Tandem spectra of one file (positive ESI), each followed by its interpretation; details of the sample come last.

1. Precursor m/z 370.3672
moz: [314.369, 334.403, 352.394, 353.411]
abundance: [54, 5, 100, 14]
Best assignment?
Tentative composition C23H48NO2+. This scan alone may not settle the call. Some main peaks are unassigned, so the spectrum may be mixed. RT 2399 s.

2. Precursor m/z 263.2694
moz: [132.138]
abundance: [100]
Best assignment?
Tentative composition C14H35N2O2+. RT 2407 s.
Peaks: 132.138: C7H18NO+ (C7H17NO lost)

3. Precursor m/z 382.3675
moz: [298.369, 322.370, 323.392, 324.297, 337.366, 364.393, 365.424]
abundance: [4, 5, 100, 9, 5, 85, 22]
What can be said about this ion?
Ion formula C24H48NO2+; adduct and structure open. This scan alone may not settle the call. Some main peaks are unassigned, so the spectrum may be mixed. RT 2422 s.

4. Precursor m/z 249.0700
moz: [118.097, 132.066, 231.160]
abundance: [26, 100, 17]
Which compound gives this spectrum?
No formula scored well. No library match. RT 2434 s.

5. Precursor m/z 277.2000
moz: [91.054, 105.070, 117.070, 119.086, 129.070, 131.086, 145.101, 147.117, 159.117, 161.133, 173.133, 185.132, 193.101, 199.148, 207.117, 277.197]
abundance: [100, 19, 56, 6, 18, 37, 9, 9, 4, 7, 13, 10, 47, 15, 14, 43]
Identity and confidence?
Small ions: 173.133 C13H17+, 161.133 C12H17+, 147.117 C11H15+, 145.101 C11H13+, 131.086 C10H11+, 119.086 C9H11+, 117.070 C9H9+, 105.070 C8H9+, 91.054 C7H7+. No formula scored well. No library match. RT 2448 s.

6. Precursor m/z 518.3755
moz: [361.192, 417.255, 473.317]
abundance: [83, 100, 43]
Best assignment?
Precursor loses C2H7N to 473.317. Ranked ion formulas (unconfirmed): C31H53NO3P+ (score 0.22, explains 100%). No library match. RT 2458 s.

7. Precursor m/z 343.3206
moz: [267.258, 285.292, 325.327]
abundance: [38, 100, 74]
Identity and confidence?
Ion formula C21H43O3+; adduct and structure open. This scan alone may not settle the call. Some main peaks are unassigned, so the spectrum may be mixed. RT 2470 s.

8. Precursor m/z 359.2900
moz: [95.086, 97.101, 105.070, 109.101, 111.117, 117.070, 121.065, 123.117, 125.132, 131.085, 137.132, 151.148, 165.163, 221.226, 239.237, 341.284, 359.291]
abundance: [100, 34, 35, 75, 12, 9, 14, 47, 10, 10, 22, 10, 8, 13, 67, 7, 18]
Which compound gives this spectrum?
Small ions: 165.163 C12H21+, 151.148 C11H19+, 137.132 C10H17+, 131.085 C10H11+, 125.132 C9H17+, 123.117 C9H15+, 117.070 C9H9+, 111.117 C8H15+, 109.101 C8H13+, 105.070 C8H9+, 97.101 C7H13+, 95.086 C7H11+. Ranked ion formulas (unconfirmed): C19H39N2O4+ (score 0.47, explains 95%). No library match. RT 2477 s.

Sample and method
Sample origin: Homo sapiens
Mass spectrometer: LTQ Orbitrap Velos
Study design: Lipidomics of primary human airway epithelial cells infected with recombinant icMERS-CoV or mock-treated, sampled over a 0 to 48 h time course. The design compares infected with time-matched mock cells to define the host lipid response.
Extract: MPLEx chloroform/methanol, lipid phase
Time: 12 h
Material: primary human airway epithelial cells
Method: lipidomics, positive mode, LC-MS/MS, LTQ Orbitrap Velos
Treatment: icMERS-CoV infection
Project: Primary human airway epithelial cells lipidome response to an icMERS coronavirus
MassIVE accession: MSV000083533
